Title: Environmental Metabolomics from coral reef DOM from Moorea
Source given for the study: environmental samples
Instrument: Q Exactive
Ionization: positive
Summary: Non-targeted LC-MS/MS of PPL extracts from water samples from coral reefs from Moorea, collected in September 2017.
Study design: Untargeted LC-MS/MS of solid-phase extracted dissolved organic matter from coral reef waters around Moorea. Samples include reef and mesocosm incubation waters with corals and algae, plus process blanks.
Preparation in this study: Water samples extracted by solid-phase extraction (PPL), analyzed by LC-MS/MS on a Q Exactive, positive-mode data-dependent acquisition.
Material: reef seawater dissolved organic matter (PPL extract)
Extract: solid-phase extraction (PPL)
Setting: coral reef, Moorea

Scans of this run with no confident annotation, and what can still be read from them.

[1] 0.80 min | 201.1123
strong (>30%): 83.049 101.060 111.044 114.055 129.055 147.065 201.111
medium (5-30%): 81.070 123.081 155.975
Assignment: Possibly a dimer of the ion at 101.060. Low-mass fragments fit 147.065 C6H11O4+, 129.055 C6H9O3+, 111.044 C6H7O2+, 101.060 C5H9O2+, 83.049 C5H7O+.

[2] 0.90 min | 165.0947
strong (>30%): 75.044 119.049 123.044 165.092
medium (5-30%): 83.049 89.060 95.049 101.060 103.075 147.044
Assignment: Low-mass fragments fit 103.075 C5H11O2+, 89.060 C4H9O2+, 75.044 C3H7O2+. Commonly read as 89.060 (polyethylene glycol unit), though other structures fit.

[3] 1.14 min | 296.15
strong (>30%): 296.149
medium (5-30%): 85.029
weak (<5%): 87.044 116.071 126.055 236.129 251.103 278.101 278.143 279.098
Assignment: Low-mass fragments fit 126.055 C6H8NO2+, 116.071 C5H10NO2+, 87.044 C4H7O2+, 85.029 C4H5O2+.

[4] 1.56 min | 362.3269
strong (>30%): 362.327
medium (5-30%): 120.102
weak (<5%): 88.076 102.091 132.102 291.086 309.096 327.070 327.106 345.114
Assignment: Low-mass fragments fit 132.102 C6H14NO2+, 120.102 C5H14NO2+, 102.091 C5H12NO+, 88.076 C4H10NO+.

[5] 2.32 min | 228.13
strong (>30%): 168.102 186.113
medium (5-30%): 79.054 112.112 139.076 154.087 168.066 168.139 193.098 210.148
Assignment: Low-mass fragments fit 168.139 C10H18NO+.

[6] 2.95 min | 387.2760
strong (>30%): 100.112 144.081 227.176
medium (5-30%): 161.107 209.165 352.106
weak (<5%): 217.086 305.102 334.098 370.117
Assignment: Low-mass fragments fit 161.107 C10H13N2+, 144.081 C10H10N+, 100.112 C6H14N+.

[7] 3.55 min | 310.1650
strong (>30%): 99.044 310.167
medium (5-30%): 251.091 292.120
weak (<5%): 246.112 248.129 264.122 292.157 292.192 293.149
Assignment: Low-mass fragments fit 99.044 C5H7O2+.

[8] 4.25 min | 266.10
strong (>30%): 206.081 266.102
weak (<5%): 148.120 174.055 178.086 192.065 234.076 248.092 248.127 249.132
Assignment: No annotation.

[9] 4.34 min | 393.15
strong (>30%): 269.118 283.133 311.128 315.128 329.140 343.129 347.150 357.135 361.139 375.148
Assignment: Reads as calcium adduct ion (CaC15H31NO6S+). Estimated probability 0.68.

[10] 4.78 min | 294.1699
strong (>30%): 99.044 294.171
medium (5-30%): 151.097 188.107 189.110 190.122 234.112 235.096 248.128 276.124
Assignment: Low-mass fragments fit 99.044 C5H7O2+.

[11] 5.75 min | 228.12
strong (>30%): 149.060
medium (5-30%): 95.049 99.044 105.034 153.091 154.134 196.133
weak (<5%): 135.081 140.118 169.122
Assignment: Low-mass fragments fit 154.134 C8H16N3+.

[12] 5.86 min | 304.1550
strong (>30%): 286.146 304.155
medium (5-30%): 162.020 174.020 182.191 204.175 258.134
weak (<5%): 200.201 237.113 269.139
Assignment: No confident match or formula.

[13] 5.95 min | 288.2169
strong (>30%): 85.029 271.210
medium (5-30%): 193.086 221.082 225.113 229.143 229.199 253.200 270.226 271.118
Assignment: Low-mass fragments fit 85.029 C4H5O2+.

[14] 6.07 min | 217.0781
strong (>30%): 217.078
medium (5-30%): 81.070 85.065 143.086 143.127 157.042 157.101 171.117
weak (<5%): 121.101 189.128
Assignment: Low-mass fragments fit 157.101 C12H13+, 143.086 C11H11+.

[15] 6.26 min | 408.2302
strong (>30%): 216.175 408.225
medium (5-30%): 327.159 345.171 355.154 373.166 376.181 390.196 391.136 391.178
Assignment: Unassigned.

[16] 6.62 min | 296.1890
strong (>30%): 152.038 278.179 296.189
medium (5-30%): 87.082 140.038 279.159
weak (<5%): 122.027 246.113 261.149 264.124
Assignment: No annotation.

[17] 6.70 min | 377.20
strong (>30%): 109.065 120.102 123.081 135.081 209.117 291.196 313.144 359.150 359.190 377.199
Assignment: Low-mass fragments fit 135.081 C9H11O+, 123.081 C8H11O+, 120.102 C5H14NO2+, 109.065 C7H9O+.

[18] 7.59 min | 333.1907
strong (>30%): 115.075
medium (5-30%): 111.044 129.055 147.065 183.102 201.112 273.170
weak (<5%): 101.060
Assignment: Low-mass fragments fit 147.065 C6H11O4+, 129.055 C6H9O3+, 115.075 C6H11O2+, 111.044 C6H7O2+.

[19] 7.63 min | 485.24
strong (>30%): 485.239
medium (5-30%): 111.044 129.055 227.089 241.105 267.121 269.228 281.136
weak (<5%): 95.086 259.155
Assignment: Low-mass fragments fit 129.055 C6H9O3+, 111.044 C6H7O2+, 95.086 C7H11+.

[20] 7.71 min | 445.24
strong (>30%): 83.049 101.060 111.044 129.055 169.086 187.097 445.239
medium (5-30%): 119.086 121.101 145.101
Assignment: Low-mass fragments fit 129.055 C6H9O3+, 119.086 C9H11+, 111.044 C6H7O2+, 101.060 C5H9O2+, 83.049 C5H7O+.

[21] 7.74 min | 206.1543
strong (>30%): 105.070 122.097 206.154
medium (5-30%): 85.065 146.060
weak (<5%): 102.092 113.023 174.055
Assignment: Low-mass fragments fit 122.097 C8H12N+, 105.070 C8H9+, 85.065 C5H9O+.

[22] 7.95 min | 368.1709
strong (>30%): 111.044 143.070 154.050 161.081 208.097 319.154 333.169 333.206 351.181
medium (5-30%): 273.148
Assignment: Low-mass fragments fit 161.081 C7H13O4+, 154.050 C7H8NO3+, 143.070 C7H11O3+, 111.044 C6H7O2+.

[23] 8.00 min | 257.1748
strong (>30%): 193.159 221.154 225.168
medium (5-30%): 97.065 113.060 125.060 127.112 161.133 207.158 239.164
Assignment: Low-mass fragments fit 127.112 C8H15O+, 125.060 C7H9O2+, 113.060 C6H9O2+, 97.065 C6H9O+.

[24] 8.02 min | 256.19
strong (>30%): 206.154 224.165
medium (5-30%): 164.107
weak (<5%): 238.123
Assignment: Not annotated.

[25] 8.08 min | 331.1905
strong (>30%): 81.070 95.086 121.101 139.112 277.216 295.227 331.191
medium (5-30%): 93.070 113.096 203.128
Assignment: Low-mass fragments fit 139.112 C9H15O+, 121.101 C9H13+, 95.086 C7H11+, 93.070 C7H9+, 81.070 C6H9+.

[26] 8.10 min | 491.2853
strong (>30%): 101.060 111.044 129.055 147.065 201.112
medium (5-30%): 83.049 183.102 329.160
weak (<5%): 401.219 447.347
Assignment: Low-mass fragments fit 147.065 C6H11O4+, 129.055 C6H9O3+, 111.044 C6H7O2+, 101.060 C5H9O2+, 83.049 C5H7O+.

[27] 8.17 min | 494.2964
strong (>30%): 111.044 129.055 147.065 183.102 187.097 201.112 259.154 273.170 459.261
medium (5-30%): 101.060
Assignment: Low-mass fragments fit 147.065 C6H11O4+, 129.055 C6H9O3+, 111.044 C6H7O2+, 101.060 C5H9O2+.

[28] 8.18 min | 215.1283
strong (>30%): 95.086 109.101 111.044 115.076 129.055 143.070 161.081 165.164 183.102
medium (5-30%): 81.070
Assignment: Low-mass fragments fit 161.081 C7H13O4+, 143.070 C7H11O3+, 129.055 C6H9O3+, 115.076 C6H11O2+, 111.044 C6H7O2+.

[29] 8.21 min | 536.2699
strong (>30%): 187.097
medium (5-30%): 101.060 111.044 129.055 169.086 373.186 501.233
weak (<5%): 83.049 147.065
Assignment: Low-mass fragments fit 169.086 C9H13O3+, 129.055 C6H9O3+, 111.044 C6H7O2+, 101.060 C5H9O2+.

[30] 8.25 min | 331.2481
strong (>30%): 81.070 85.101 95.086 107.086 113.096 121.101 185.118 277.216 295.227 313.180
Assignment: Low-mass fragments fit 121.101 C9H13+, 113.096 C7H13O+, 95.086 C7H11+, 85.101 C6H13+, 81.070 C6H9+.

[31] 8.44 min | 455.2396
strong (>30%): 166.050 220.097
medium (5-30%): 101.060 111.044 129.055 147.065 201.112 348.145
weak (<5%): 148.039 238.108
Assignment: Low-mass fragments fit 147.065 C6H11O4+, 129.055 C6H9O3+, 111.044 C6H7O2+, 101.060 C5H9O2+.

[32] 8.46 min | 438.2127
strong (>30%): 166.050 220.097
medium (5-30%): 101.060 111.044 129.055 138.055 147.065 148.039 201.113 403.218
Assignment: Low-mass fragments fit 147.065 C6H11O4+, 138.055 C7H8NO2+, 129.055 C6H9O3+, 111.044 C6H7O2+, 101.060 C5H9O2+.

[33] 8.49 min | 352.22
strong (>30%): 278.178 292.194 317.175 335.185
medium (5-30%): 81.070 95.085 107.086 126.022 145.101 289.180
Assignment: Low-mass fragments fit 145.101 C11H13+, 107.086 C8H11+, 95.085 C7H11+, 81.070 C6H9+.

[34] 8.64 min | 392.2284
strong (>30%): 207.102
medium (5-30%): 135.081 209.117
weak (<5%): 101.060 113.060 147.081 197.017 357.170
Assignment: Low-mass fragments fit 135.081 C9H11O+.
